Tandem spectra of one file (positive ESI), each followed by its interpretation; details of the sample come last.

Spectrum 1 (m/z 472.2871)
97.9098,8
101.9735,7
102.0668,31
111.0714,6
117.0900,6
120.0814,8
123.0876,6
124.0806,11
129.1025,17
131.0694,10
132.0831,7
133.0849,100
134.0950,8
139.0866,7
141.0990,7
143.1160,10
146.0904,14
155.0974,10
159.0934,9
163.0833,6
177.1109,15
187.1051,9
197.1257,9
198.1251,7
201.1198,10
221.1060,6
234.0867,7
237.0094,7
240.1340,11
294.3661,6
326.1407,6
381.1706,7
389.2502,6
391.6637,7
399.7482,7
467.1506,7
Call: Fragments with one fitting formula: 146.0904 C5H12N3O2+, 139.0866 C7H11N2O+, 129.1025 C6H13N2O+, 120.0814 C8H10N+. Eluted at 4.7 min.

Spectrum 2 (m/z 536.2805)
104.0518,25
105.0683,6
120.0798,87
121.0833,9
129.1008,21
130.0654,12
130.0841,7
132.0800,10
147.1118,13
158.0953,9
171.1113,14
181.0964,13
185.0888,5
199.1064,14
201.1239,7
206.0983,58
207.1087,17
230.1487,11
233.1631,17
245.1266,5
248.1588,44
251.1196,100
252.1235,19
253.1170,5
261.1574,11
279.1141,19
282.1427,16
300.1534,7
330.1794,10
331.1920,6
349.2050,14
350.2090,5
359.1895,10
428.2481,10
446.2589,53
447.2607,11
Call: Fragments with one fitting formula: 158.0953 C11H12N+, 132.0800 C9H10N+, 130.0654 C9H8N+, 120.0798 C8H10N+. Eluted at 4.7 min.

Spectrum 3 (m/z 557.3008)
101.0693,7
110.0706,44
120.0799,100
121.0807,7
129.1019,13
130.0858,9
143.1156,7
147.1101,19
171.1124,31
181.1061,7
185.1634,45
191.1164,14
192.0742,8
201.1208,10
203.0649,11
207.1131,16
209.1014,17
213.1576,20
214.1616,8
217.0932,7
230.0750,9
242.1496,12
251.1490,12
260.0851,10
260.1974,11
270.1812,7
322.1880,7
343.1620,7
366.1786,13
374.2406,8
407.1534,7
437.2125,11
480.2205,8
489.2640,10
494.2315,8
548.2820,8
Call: Fragments with one fitting formula: 120.0799 C8H10N+, 101.0693 C4H9N2O+. Eluted at 4.8 min.

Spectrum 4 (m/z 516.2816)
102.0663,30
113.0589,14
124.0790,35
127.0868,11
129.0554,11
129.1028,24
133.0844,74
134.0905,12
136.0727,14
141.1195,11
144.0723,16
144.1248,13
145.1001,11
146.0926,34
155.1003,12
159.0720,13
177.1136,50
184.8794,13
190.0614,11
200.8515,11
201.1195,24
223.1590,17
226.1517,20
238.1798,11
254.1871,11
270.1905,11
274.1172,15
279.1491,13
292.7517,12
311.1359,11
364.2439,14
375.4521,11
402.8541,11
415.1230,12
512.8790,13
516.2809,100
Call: Fragments with one fitting formula: 145.1001 C11H13+, 129.1028 C6H13N2O+, 127.0868 C6H11N2O+. Eluted at 4.8 min.

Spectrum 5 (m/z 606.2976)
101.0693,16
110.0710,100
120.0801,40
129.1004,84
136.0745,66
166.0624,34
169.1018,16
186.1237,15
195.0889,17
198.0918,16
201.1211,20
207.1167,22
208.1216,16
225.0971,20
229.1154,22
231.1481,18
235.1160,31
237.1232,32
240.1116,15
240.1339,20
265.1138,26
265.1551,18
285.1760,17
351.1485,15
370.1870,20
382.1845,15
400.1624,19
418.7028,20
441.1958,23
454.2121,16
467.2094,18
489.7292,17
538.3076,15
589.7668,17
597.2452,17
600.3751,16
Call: Fragments with one fitting formula: 120.0801 C8H10N+, 101.0693 C4H9N2O+. Eluted at 4.8 min.

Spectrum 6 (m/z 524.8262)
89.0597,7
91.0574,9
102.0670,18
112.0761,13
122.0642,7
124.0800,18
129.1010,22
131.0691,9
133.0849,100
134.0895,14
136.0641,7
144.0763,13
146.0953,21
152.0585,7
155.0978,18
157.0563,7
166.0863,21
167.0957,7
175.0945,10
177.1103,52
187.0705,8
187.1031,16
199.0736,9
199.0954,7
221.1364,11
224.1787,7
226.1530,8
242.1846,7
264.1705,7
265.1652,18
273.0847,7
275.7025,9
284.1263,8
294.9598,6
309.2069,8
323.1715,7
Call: Fragments with one fitting formula: 146.0953 C10H12N+, 112.0761 C6H10NO+, 89.0597 C4H9O2+. Eluted at 4.9 min.

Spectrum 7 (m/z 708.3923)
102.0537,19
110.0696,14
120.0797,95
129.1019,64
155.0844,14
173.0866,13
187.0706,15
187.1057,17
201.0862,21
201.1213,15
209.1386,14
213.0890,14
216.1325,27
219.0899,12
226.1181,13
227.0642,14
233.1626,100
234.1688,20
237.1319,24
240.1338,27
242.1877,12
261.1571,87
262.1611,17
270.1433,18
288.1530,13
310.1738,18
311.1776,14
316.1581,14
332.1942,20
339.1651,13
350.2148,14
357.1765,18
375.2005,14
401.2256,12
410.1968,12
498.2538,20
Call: Fragments with one fitting formula: 155.0844 C12H11+, 102.0537 C4H8NO2+. Eluted at 4.9 min.

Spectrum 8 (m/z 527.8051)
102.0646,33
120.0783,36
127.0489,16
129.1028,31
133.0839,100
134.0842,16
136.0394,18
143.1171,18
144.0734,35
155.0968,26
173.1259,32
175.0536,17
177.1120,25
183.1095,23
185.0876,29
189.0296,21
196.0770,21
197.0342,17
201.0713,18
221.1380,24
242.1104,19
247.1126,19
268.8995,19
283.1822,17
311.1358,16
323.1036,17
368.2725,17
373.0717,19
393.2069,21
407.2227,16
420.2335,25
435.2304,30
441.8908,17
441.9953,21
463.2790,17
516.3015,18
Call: Fragments with one fitting formula: 129.1028 C6H13N2O+, 102.0646 C3H8N3O+. Eluted at 4.9 min.

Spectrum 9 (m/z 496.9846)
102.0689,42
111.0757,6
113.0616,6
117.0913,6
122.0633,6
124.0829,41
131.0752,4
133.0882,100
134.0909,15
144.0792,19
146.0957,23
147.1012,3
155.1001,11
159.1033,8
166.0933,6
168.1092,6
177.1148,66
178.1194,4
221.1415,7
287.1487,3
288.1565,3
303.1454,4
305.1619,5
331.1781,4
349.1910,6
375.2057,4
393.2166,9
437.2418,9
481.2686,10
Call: Fragments with one fitting formula: 146.0957 C10H12N+, 117.0913 C6H13O2+. Eluted at 5.4 min.

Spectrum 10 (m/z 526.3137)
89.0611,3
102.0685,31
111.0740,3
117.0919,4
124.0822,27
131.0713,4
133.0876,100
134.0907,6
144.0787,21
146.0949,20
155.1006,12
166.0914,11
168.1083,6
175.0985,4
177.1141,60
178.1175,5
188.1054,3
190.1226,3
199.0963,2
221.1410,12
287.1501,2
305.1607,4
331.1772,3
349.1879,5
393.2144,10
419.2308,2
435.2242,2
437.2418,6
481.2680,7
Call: Tentative composition C24H49NO9P+. This spectrum alone may not be enough to confirm it. Eluted at 5.4 min.
Peaks:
- 144.0787 = C10H10N+
- 146.0949 = C10H12N+
- 393.2144 = C22H34O4P+
- 437.2418 = C24H38O5P+

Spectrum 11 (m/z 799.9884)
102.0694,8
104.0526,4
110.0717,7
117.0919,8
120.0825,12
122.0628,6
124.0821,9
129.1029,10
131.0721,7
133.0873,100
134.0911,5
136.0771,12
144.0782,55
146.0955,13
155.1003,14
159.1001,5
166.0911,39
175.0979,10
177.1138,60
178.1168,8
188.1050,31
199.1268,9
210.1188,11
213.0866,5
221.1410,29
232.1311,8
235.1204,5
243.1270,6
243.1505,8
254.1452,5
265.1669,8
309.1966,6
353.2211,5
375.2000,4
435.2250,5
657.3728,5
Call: Fragments with one fitting formula: 146.0955 C10H12N+, 129.1029 C6H13N2O+. Eluted at 5.4 min.

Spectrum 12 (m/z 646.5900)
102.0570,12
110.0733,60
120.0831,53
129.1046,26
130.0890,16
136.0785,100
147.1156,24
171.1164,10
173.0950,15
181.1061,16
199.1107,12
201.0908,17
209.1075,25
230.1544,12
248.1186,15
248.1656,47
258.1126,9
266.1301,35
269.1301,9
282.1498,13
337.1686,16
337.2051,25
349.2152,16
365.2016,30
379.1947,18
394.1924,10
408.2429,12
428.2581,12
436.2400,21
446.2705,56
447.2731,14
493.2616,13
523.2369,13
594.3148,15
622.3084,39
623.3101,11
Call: Fragments with one fitting formula: 171.1164 C13H15+. Eluted at 5.5 min.

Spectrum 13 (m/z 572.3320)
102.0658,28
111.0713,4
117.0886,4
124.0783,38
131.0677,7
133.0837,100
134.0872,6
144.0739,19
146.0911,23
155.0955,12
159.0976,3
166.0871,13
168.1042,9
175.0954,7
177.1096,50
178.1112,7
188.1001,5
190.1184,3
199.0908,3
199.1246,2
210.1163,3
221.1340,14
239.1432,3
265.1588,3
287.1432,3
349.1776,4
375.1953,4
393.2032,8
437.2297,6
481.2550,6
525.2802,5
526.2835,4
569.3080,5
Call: Tentatively [N-]=[N+]=NCCOCCOCCOCCOCCOCCOCCOCCOCCOCCOCCOCCO (C24H49N3O12, [M+H]+). This scan alone may not settle the call. Eluted at 5.5 min.
Chance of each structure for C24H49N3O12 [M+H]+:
- [N-]=[N+]=NCCOCCOCCOCCOCCOCCOCCOCCOCCOCCOCCOCCO: 66%
- something else: 34%
Peaks:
- 102.0658 = C3H8N3O+
- 146.0911 = C5H12N3O2+
- 175.0954 = C8H15O4+

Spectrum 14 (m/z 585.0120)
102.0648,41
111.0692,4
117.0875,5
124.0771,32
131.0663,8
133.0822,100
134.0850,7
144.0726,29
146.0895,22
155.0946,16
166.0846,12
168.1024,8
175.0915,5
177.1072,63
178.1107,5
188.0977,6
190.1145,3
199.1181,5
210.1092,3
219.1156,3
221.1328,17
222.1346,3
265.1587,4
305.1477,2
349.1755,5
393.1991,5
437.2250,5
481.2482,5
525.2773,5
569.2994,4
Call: Fragments with one fitting formula: 168.1024 C9H14NO2+, 102.0648 C3H8N3O+. Eluted at 5.5 min.

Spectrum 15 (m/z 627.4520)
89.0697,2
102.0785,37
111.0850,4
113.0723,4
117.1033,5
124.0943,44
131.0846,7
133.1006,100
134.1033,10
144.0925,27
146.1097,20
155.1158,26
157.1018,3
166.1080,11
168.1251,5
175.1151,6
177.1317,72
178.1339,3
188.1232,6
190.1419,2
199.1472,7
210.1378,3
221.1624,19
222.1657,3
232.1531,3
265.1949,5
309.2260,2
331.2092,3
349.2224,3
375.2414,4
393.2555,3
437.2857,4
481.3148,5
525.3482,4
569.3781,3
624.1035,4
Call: Fragments with one fitting formula: 133.1006 C10H13+, 131.0846 C10H11+. Eluted at 5.6 min.

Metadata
Organism: Homo sapiens
MS platform: maXis
Method: aqueous extract, maXis
Material: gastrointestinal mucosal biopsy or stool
Title: Human dataset
Keywords: Human, Gastrointestinal tract
Accession: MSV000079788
